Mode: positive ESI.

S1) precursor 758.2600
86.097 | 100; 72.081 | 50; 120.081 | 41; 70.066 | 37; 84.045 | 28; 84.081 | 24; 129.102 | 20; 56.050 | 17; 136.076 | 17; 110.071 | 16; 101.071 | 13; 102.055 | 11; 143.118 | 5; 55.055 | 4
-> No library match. Ranked ion formulas (unconfirmed): C24H48N5O20S+ (93% of fragment height). Fragments with one fitting formula: 136.076 C8H10NO+, 129.102 C6H13N2O+, 120.081 C8H10N+, 110.071 C5H8N3+, 102.055 C4H8NO2+, 101.071 C4H9N2O+, 86.097 C5H12N+, 84.081 C5H10N+, 84.045 C4H6NO+, 72.081 C4H10N+, 70.066 C4H8N+, 56.050 C3H6N+. Often a marker: 136.076 (tyrosine immonium), 120.081 (phenylalanine immonium), 110.071 (histidine immonium); isomers are possible. Eluted at 314 s.

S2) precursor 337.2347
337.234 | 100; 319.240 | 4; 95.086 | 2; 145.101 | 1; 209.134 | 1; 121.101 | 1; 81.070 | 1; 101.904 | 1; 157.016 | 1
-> The ion is C18H34NaO4+. Another ion of the same compound would help confirm this. Eluted at 315 s.

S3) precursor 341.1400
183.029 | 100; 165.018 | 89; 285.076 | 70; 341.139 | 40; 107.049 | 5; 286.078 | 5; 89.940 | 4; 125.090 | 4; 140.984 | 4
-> Tentatively 8-Prenylnaringenin, CC(C)=CCc1c(O)cc(O)c2c1OC(c1ccc(O)cc1)CC2=O (C20H20O5, [M+H]+). Likely class: Flavonoids. Confidence 0.51. Eluted at 316 s.
Annotated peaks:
- 341.139 C20H21O5+ precursor
- 285.076 C16H13O5+ (loss of C4H8)
- 183.029 C8H7O5+ (loss of C12H14)
- 165.018 C8H5O4+ (loss of C12H16O)
- 107.049 C7H7O+
Structure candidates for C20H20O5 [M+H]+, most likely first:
- 8-Prenylnaringenin, CC(C)=CCc1c(O)cc(O)c2c1OC(c1ccc(O)cc1)CC2=O: 51%
- 6-Prenylnaringenin, CC(C)=CCc1c(O)cc2c(c1O)C(=O)CC(c1ccc(O)cc1)O2: 21%
- something else: 28%

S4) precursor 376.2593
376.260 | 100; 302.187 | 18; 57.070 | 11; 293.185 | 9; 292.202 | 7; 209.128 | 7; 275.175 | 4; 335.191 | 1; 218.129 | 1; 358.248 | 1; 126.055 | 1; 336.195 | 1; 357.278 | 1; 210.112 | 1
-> [M+H]+ of C21H33N3O3, probably CC(C)(C)C(=O)Nc1cc(NC(=O)C(C)(C)C)cc(NC(=O)C(C)(C)C)c1. Likely class: Benzene and substituted derivatives. Confidence 0.74. Eluted at 317 s.
Annotated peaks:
- 376.260 C21H34N3O3+ precursor
- 358.248 C21H32N3O2+ (loss of H2O)
- 302.187 C17H24N3O2+ (loss of C4H10O)
- 292.202 C16H26N3O2+ from *Nc1cc(NC(=O)C(C)(C)C)cc(NC(=O)C(C)(C)C)c1
- 275.175 C16H23N2O2+ from *c1cc(NC(=O)C(C)(C)C)cc(NC(=O)C(C)(C)C)c1
- 218.129 C12H16N3O+ (loss of C9H18O2)
- 210.112 C11H16NO3+ (loss of C10H18N2)
- 209.128 C11H17N2O2+ (loss of C10H17NO)
- 126.055 C6H8NO2+
- 57.070 C4H9+ from *C(C)(C)C
Structure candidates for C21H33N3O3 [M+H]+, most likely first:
- CC(C)(C)C(=O)Nc1cc(NC(=O)C(C)(C)C)cc(NC(=O)C(C)(C)C)c1: 74%
- something else: 26%

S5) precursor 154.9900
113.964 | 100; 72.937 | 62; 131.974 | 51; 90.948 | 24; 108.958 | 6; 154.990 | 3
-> Likely inorganic or metal-containing ion. Confidence 0.80. Eluted at 319 s.

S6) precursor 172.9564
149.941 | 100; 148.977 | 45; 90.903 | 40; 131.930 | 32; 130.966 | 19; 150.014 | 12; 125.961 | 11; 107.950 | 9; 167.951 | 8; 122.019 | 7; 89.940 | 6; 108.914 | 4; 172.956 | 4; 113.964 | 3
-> Likely inorganic or metal-containing ion. Confidence 0.80. Eluted at 325 s.

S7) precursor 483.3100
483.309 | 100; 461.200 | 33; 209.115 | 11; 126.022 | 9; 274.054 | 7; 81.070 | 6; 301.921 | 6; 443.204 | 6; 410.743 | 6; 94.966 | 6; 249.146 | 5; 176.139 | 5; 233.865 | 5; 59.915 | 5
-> Ion formula probably C28H44NaO5+. This scan alone may not settle the call. Eluted at 326 s.

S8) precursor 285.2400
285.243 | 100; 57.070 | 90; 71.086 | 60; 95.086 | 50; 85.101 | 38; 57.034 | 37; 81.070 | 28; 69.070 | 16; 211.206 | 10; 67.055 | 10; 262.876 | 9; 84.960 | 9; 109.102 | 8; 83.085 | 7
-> Ion formula probably C17H33O3+. Confidence 0.80. Eluted at 327 s.
Annotated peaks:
- 285.243 C17H33O3+ precursor
- 211.206 C14H27O+ (loss of C3H6O2)
- 109.102 C8H13+ (loss of C9H20O3)
- 95.086 C7H11+ (loss of C10H22O3)
- 85.101 C6H13+
- 83.085 C6H11+
- 81.070 C6H9+
- 71.086 C5H11+
- 69.070 C5H9+
- 67.055 C5H7+
- 57.070 C4H9+
- 57.034 C3H5O+

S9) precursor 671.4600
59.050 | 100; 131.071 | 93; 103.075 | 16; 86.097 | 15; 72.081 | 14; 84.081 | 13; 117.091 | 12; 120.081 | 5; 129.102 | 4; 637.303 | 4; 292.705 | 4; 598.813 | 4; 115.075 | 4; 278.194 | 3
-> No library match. Ranked ion formulas (unconfirmed): C32H68N2O10P+ (76% of fragment height). Fragments with one fitting formula: 131.071 C6H11O3+, 117.091 C6H13O2+, 103.075 C5H11O2+, 86.097 C5H12N+, 84.081 C5H10N+, 72.081 C4H10N+, 59.050 C3H7O+. Eluted at 330 s.

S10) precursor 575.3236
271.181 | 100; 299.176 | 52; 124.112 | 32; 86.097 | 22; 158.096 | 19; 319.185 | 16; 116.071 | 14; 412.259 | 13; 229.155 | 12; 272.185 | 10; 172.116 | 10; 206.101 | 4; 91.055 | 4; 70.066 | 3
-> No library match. No formula scored well. Fragments with one fitting formula: 158.096 C11H12N+, 124.112 C8H14N+, 116.071 C5H10NO2+, 86.097 C5H12N+. Often a marker: 86.097 (leucine or isoleucine immonium); isomers are possible. Eluted at 331 s.

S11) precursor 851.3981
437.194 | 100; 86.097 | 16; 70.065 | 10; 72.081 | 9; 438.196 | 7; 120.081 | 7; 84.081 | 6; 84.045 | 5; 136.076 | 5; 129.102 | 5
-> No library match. No formula scored well. Fragments with one fitting formula: 120.081 C8H10N+, 86.097 C5H12N+, 84.081 C5H10N+, 84.045 C4H6NO+, 72.081 C4H10N+, 70.065 C4H8N+. Often a marker: 86.097 (leucine or isoleucine immonium); isomers are possible. Eluted at 331 s.

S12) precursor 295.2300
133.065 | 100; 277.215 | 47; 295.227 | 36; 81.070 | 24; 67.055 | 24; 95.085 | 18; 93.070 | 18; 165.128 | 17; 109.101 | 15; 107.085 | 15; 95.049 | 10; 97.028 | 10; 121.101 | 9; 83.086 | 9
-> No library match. No formula scored well. Fragments with one fitting formula: 95.085 C7H11+, 95.049 C6H7O+, 93.070 C7H9+, 83.086 C6H11+, 81.070 C6H9+, 67.055 C5H7+. Eluted at 332 s.

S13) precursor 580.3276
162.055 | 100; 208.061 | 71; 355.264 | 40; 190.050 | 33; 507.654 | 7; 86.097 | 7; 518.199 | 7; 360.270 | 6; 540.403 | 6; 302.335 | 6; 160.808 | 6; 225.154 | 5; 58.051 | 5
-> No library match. Ranked ion formulas (unconfirmed): C34H46NO7+ (68% of fragment height); C29H51NNaO7S+ (72% of fragment height). Fragments with one fitting formula: 86.097 C5H12N+. Eluted at 334 s.

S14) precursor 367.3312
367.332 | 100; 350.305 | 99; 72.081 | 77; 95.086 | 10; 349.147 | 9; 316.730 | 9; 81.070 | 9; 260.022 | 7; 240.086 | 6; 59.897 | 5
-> Tentatively the lipid FA 18:2;O amide of putrescine (C22H42N2O2, [M+H]+). Confidence 0.68. Eluted at 334 s.
Annotated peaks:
- 367.332 C22H43N2O2+ precursor
- 350.305 C22H40NO2+ (loss of NH3)
- 95.086 C7H11+
- 81.070 C6H9+
- 72.081 C4H10N+

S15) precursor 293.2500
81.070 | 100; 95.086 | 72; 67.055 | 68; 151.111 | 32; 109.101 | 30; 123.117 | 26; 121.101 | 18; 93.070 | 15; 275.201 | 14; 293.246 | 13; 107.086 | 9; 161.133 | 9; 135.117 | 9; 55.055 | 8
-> Ion formula probably C19H33O2+. Confidence 0.80. Eluted at 334 s.
Annotated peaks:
- 293.246 C19H33O2+ precursor
- 161.133 C12H17+ (loss of C7H16O2)
- 151.111 C10H15O+ (loss of C9H18O)
- 135.117 C10H15+ (loss of C9H18O2)
- 123.117 C9H15+ (loss of C10H18O2)
- 121.101 C9H13+ (loss of C10H20O2)
- 109.101 C8H13+ (loss of C11H20O2)
- 107.086 C8H11+ (loss of C11H22O2)
- 95.086 C7H11+ (loss of C12H22O2)
- 93.070 C7H9+
- 81.070 C6H9+
- 67.055 C5H7+
- 55.055 C4H7+

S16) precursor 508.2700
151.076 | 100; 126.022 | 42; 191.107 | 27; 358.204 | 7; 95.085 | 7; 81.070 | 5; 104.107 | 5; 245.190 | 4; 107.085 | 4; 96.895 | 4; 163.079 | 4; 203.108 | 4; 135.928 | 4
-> Ion formula probably C27H42NO6S+. This scan alone may not settle the call. Confidence 0.68. Eluted at 335 s.
Annotated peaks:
- 358.204 C18H32NO4S+ (loss of C9H10O2)
- 245.190 C17H25O+
- 191.107 C12H15O2+
- 151.076 C9H11O2+
- 126.022 C2H8NO3S+
- 107.085 C8H11+
- 104.107 C5H14NO+
- 95.085 C7H11+
- 81.070 C6H9+
Structure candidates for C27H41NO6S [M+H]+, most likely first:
- CC(=CCCC1(C)CCc2cc(O)c(C)c(C)c2O1)CCC=C(C)CCC(=O)NCCS(=O)(=O)O (in silico): 13%
- something else: 87%

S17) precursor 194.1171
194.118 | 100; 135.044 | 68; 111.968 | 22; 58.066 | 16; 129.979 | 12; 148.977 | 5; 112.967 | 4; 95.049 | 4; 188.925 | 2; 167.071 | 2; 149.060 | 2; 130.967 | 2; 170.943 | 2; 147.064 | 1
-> C11H16NO2+; most likely C11H16NO2 as [M]+. No structure assigned. Confidence 0.72. Eluted at 335 s.
Annotated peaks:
- 194.118 C11H16NO2+ precursor
- 135.044 C8H7O2+ (loss of C3H9N)
- 95.049 C6H7O+ (loss of C5H9NO)
- 58.066 C3H8N+ (loss of C8H8O2)
Structure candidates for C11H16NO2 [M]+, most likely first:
- (4-carboxyphenyl)methyl-trimethylazanium, C[N+](C)(C)Cc1ccc(C(=O)O)cc1: 50%
- something else: 50%

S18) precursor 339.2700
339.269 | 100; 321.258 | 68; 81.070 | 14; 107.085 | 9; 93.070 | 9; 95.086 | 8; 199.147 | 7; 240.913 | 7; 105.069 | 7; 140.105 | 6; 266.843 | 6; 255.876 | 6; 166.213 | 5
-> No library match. No formula scored well. Fragments with one fitting formula: 107.085 C8H11+, 105.069 C8H9+, 95.086 C7H11+, 93.070 C7H9+, 81.070 C6H9+. Eluted at 338 s.

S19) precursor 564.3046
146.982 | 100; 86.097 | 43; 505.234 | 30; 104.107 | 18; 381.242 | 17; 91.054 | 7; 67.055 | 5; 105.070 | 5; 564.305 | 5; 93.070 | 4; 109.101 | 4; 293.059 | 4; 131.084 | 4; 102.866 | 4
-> Probably LPC 20:5, C28H48NO7P, as [M+Na]+. Confidence 0.79. Eluted at 339 s.
Annotated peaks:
- 564.305 C28H48NNaO7P+ precursor
- 505.234 C25H39NaO7P+ (loss of C3H9N)
- 146.982 C2H5NaO4P+
- 105.070 C8H9+
- 104.107 C5H14NO+
- 93.070 C7H9+
- 91.054 C7H7+
- 86.097 C5H12N+
- 67.055 C5H7+

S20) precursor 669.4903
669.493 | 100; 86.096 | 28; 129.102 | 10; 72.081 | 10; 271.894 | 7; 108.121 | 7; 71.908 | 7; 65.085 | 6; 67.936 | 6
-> Ion formula probably C34H65N6O7+. Confidence 0.56. Eluted at 340 s.
Annotated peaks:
- 669.493 C34H65N6O7+ precursor
- 129.102 C6H13N2O+
- 86.096 C5H12N+
- 72.081 C4H10N+
Structure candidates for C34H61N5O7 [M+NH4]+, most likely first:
- emericellamide B, CCCCCCC(C)CC(C)C1OC(=O)C(C)NC(=O)C(C)NC(=O)C(CC(C)C)NC(=O)C(C(C)C)NC(=O)CNC(=O)C1C: 16%
- something else: 84%

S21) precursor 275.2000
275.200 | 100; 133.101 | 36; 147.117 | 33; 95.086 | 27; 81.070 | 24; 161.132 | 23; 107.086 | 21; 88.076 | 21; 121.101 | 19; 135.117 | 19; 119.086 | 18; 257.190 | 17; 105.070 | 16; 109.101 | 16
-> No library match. No formula scored well. Mass differences fit H2O to 257.190. Fragments with one fitting formula: 161.132 C12H17+, 147.117 C11H15+, 135.117 C10H15+, 133.101 C10H13+, 121.101 C9H13+, 119.086 C9H11+, 109.101 C8H13+, 107.086 C8H11+, 105.070 C8H9+, 95.086 C7H11+, 81.070 C6H9+. Eluted at 341 s.

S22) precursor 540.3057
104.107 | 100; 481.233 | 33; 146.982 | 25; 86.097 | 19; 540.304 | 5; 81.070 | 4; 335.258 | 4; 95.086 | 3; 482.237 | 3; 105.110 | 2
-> C26H48NNaO7P+; most likely C26H48NO7P as [M+Na]+. No structure assigned. Likely class: Glycerophospholipids. Confidence 0.98. Eluted at 341 s.
Annotated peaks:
- 540.304 C26H48NNaO7P+ precursor
- 481.233 C23H39NaO7P+ (loss of C3H9N)
- 146.982 C2H5NaO4P+
- 104.107 C5H14NO+
- 86.097 C5H12N+

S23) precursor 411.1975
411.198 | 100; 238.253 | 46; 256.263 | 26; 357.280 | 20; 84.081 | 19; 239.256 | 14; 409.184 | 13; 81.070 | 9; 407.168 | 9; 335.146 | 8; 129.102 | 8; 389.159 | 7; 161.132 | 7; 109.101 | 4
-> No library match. No formula scored well. Fragments with one fitting formula: 161.132 C12H17+, 129.102 C6H13N2O+, 109.101 C8H13+, 84.081 C5H10N+, 81.070 C6H9+. Often a marker: 84.081 (lysine or pipecolate immonium); isomers are possible. Eluted at 342 s.

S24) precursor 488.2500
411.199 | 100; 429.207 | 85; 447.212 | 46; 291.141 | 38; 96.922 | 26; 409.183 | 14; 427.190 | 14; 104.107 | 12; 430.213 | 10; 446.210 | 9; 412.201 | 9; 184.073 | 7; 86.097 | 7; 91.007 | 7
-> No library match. No formula scored well. Fragments with one fitting formula: 104.107 C5H14NO+, 86.097 C5H12N+. Eluted at 342 s.

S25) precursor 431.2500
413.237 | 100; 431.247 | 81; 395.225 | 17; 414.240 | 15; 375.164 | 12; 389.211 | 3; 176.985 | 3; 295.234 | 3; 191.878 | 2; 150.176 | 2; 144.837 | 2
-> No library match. Ranked ion formulas (unconfirmed): C18H39O11+ (31% of fragment height). Eluted at 342 s.

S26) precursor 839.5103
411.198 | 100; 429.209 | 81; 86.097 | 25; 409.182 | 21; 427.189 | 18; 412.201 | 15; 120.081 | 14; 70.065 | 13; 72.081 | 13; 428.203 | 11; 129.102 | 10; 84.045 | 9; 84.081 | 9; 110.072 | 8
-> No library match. No formula scored well. Fragments with one fitting formula: 129.102 C6H13N2O+, 120.081 C8H10N+, 110.072 C5H8N3+, 86.097 C5H12N+, 84.081 C5H10N+, 84.045 C4H6NO+, 72.081 C4H10N+, 70.065 C4H8N+. Often a marker: 86.097 (leucine or isoleucine immonium); isomers are possible. Eluted at 343 s.

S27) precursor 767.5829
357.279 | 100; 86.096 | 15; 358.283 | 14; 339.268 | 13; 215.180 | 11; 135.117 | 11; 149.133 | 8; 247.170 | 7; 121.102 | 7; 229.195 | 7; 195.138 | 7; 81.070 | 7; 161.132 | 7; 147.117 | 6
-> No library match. No formula scored well. Fragments with one fitting formula: 161.132 C12H17+, 149.133 C11H17+, 147.117 C11H15+, 135.117 C10H15+, 121.102 C9H13+, 86.096 C5H12N+, 81.070 C6H9+. Often a marker: 86.096 (leucine or isoleucine immonium); isomers are possible. Eluted at 343 s.

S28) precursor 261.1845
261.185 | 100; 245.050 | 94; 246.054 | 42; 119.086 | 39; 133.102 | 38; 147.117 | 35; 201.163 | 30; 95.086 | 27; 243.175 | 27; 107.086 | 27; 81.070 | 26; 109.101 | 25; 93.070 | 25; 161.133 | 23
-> The ion is C17H25O2+. Confidence 1.00. Eluted at 344 s.
Annotated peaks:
- 261.185 C17H25O2+ precursor
- 243.175 C17H23O+ (loss of H2O)
- 201.163 C15H21+ (loss of C2H4O2)
- 161.133 C12H17+ (loss of C5H8O2)
- 147.117 C11H15+ (loss of C6H10O2)
- 133.102 C10H13+ (loss of C7H12O2)
- 119.086 C9H11+ (loss of C8H14O2)
- 109.101 C8H13+ (loss of C9H12O2)
- 107.086 C8H11+ (loss of C9H14O2)
- 95.086 C7H11+ (loss of C10H14O2)
- 93.070 C7H9+ (loss of C10H16O2)
- 81.070 C6H9+ (loss of C11H16O2)

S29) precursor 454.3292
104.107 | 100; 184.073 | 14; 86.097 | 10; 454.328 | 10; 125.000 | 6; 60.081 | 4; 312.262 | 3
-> Probably LPC O-14:0, C22H48NO6P, as [M+H]+. Confidence 0.81. Eluted at 344 s.
Annotated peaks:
- 454.328 C22H49NO6P+ precursor
- 184.073 C5H15NO4P+
- 125.000 C2H6O4P+
- 104.107 C5H14NO+
- 86.097 C5H12N+

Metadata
Organism or sample type: Mus musculus
MS platform: Q Exactive
Preparation in this study: Tissue extracted with methanol-water (1:1), sulfadimethoxine internal standard; reverse phase C18 LC-MS/MS on Q Exactive, positive electrospray.
Material: caecum
Extract: methanol-water (1:1)
Method: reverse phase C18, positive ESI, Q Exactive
Title: ABX 3D Mouse Plates 1-16
Tags: 3DMouse
